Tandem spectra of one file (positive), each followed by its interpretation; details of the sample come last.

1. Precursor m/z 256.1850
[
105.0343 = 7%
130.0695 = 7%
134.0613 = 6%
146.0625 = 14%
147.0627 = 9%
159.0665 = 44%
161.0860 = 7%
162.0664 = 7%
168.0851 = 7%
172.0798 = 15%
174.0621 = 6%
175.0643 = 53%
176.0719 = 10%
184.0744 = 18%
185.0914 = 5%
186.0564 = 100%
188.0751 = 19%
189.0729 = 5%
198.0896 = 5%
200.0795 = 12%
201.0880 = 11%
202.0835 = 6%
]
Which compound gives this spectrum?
Likely calcium adduct ion: CaC12H28N2O+. (p = 0.80). Retention time: 4.1 min.

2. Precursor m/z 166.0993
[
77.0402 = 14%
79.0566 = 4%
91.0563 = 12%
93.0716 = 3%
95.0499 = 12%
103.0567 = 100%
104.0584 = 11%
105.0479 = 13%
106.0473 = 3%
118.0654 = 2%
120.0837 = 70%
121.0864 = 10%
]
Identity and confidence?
Tentative composition C8H12N3O+. A better scan would help confirm this. Much of the strong signal is not assigned to this ion. Retention time: 0.7 min.

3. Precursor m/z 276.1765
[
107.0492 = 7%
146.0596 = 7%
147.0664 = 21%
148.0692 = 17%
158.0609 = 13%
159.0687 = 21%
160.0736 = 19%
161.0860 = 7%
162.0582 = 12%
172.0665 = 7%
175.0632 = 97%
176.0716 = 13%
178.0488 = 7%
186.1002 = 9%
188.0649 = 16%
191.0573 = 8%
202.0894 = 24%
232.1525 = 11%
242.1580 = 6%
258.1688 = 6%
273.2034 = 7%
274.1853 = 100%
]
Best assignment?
Likely calcium adduct ion: CaC16H28O+. (p = 0.73). Retention time: 4.1 min.

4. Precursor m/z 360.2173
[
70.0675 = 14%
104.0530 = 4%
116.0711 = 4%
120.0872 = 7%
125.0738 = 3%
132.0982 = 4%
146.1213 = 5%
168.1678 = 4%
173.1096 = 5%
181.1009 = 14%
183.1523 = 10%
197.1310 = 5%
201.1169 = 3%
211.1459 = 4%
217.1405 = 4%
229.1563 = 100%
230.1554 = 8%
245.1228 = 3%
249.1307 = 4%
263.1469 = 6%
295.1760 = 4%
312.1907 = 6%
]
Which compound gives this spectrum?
Tentative composition C21H30NO4+. A better scan would help confirm this. (p = 0.57). Retention time: 2.3 min.
Peaks: 230.1554 C15H20NO+; 229.1563 C16H21O+; 197.1310 C15H17+; 181.1009 C14H13+; 116.0711 C5H10NO2+

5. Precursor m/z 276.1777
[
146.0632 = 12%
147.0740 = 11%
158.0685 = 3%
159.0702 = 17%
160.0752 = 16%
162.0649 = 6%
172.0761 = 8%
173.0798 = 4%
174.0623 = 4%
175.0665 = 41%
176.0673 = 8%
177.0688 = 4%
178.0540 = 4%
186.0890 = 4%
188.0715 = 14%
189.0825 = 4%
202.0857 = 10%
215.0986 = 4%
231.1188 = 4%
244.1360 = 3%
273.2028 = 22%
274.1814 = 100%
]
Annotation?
Likely calcium adduct ion: CaC16H28O+. (p = 0.73). Retention time: 4.2 min.

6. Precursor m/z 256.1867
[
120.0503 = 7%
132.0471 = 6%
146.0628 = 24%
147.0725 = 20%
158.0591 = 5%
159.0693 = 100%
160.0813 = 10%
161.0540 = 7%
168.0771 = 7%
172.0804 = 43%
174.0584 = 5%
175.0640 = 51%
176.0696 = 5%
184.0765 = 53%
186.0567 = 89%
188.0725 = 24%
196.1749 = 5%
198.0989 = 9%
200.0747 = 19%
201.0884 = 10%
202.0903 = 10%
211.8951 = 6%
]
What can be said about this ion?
Likely calcium adduct ion: CaC12H28N2O+. (p = 0.80). Retention time: 4.3 min.

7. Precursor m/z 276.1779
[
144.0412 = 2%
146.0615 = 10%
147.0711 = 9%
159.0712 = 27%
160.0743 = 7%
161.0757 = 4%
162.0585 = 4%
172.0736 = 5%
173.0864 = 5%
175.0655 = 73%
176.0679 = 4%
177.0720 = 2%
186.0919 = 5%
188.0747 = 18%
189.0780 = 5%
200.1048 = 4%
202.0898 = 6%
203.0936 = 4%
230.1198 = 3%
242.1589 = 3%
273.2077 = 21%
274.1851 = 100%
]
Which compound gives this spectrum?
Likely calcium adduct ion: CaC16H28O+. (p = 0.73). Retention time: 4.3 min.

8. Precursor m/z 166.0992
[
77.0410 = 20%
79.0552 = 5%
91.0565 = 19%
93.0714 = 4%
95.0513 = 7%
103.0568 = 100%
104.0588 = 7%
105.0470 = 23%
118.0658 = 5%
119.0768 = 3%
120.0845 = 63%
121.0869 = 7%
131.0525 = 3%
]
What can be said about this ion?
Tentative composition C8H12N3O+. A better scan would help confirm this. Much of the strong signal is not assigned to this ion. Retention time: 0.6 min.

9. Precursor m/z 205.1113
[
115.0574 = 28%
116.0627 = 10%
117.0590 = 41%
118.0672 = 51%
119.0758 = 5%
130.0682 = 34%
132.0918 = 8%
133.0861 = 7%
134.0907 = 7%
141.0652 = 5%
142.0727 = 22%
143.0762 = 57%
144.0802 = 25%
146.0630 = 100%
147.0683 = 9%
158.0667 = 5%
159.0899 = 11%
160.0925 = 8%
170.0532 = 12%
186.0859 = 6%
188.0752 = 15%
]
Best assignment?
Likely calcium adduct ion: CaC6H19N3O2+. (p = 0.71). Retention time: 1.7 min.

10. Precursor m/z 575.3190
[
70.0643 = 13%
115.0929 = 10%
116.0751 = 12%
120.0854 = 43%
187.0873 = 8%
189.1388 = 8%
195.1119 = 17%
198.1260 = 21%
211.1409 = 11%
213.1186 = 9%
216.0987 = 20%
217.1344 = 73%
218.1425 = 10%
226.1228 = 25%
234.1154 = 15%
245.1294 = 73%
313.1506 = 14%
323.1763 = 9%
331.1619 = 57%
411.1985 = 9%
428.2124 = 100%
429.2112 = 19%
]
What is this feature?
Likely formula C26H44N6O7 ([M+Na]+, ion C26H44N6NaO7+). Another ion of the same compound would help confirm this. (p = 0.72). Retention time: 2.3 min.
Peaks: 217.1344 C13H17N2O+; 189.1388 C12H17N2+; 187.0873 C11H11N2O+; 70.0643 C4H8N+

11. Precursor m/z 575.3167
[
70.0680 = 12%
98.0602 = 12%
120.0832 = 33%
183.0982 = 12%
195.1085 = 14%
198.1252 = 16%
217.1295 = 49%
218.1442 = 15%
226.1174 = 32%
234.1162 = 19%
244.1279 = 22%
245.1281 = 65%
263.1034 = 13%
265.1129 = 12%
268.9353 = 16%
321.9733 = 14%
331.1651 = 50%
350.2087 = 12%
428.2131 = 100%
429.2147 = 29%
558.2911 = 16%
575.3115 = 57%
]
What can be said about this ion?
Likely formula C26H44N6O7 ([M+Na]+, ion C26H44N6NaO7+). Another ion of the same compound would help confirm this. (p = 0.80). Retention time: 2.3 min.
Peaks: 575.3115 precursor; 558.2911 C26H41N5NaO7+ loss of NH3; 234.1162 C5H17N5NaO4+; 98.0602 C5H8NO+

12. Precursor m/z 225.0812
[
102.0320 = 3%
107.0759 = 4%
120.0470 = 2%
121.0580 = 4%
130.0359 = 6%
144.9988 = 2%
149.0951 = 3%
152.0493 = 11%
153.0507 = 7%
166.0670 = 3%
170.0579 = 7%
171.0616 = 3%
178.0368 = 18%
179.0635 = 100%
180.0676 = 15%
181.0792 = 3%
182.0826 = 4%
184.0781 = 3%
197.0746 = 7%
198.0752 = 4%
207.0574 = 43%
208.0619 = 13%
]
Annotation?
Tentative composition C12H9N4O+. Much of the strong signal is not assigned to this ion. Retention time: 3.2 min.

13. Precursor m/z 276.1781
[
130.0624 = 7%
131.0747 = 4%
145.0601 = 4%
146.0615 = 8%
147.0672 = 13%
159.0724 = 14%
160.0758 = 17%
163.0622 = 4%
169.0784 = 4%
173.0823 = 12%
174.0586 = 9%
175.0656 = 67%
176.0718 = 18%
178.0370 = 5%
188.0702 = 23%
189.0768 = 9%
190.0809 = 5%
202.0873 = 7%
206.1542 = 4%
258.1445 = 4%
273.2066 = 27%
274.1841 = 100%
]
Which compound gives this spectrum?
Likely calcium adduct ion: CaC16H28O+. (p = 0.73). Retention time: 4.2 min.

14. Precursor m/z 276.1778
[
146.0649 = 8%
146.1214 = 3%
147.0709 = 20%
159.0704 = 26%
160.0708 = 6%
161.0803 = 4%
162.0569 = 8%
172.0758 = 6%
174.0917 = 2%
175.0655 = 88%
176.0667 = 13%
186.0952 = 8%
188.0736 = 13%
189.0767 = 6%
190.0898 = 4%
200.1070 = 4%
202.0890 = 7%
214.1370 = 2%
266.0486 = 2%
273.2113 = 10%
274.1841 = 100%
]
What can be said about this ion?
Likely calcium adduct ion: CaC16H28O+. (p = 0.73). Retention time: 4.3 min.

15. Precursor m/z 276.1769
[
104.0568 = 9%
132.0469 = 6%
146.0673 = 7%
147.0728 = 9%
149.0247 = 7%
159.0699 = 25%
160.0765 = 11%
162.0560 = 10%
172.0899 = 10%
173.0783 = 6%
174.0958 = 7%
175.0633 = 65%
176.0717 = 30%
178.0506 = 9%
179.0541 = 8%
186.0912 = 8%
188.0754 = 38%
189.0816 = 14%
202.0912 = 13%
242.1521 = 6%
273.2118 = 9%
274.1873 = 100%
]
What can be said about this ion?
Likely calcium adduct ion: CaC16H28O+. (p = 0.73). Retention time: 4.1 min.

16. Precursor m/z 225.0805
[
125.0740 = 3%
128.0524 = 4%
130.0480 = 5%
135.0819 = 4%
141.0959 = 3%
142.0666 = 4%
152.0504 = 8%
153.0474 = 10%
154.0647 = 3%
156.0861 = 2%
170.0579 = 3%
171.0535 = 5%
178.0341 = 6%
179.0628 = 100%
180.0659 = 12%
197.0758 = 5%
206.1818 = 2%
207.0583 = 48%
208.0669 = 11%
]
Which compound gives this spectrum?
Tentative composition C12H9N4O+. Much of the strong signal is not assigned to this ion. Retention time: 3.3 min.

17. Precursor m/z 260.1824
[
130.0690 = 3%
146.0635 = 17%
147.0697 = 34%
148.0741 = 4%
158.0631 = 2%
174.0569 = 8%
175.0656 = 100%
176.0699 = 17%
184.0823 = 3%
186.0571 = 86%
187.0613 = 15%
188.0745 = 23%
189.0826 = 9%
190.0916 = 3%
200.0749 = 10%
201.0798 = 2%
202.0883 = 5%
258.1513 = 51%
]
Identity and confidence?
Likely calcium adduct ion: CaC11H28N2O2+. (p = 0.64). Retention time: 4.3 min.

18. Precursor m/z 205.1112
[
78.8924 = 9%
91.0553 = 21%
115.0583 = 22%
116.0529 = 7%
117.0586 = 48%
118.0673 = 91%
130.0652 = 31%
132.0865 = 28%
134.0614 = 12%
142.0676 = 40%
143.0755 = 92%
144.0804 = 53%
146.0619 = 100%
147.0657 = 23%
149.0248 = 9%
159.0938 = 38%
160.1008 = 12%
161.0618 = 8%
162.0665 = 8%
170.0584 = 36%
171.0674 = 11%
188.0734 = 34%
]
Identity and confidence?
Likely calcium adduct ion: CaC6H19N3O2+. (p = 0.71). Retention time: 1.8 min.

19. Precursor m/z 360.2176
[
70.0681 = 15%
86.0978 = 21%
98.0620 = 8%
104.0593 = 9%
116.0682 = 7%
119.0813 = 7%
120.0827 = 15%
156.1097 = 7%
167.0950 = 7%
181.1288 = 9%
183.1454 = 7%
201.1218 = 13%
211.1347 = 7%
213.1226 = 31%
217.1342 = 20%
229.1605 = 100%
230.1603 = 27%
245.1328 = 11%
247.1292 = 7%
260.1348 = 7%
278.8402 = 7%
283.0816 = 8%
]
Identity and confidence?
Tentative composition C21H30NO4+. A better scan would help confirm this. (p = 0.62). Retention time: 2.5 min.
Peaks: 245.1328 C19H17+; 229.1605 C16H21O+; 211.1347 C12H19O3+; 86.0978 C5H12N+

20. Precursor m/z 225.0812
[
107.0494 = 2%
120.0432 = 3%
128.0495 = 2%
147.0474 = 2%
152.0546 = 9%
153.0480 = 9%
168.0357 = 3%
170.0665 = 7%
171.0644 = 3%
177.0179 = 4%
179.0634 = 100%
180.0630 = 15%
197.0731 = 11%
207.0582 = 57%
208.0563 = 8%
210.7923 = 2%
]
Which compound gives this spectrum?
Tentative composition C12H9N4O+. Much of the strong signal is not assigned to this ion. Retention time: 3.4 min.

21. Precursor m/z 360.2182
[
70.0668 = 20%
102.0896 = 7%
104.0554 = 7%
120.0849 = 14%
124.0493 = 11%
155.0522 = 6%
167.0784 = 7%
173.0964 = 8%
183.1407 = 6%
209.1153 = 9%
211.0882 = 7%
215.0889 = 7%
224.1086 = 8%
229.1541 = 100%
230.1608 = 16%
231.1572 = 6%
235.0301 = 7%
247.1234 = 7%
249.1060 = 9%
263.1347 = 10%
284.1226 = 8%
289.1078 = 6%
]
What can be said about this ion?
Tentative composition C21H30NO4+. A better scan would help confirm this. Much of the strong signal is not assigned to this ion. Retention time: 2.3 min.

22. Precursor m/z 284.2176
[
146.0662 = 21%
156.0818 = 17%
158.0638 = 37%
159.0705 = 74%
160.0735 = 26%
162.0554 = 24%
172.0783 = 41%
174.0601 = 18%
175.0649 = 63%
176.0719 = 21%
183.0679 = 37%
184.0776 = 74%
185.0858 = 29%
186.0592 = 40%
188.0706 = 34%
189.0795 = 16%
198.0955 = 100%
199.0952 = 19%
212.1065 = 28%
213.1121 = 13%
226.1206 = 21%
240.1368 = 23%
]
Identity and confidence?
Likely calcium adduct ion: CaC14H32N2O+. (p = 0.91). Retention time: 4.4 min.

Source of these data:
Organism: Pseudomonas aeruginosa
MS platform: microTOF LC
Preparation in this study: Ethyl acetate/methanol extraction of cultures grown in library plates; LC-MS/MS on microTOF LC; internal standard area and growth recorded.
Strain: PA14
Genotype: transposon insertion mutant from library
Extract: ethyl acetate/methanol
Data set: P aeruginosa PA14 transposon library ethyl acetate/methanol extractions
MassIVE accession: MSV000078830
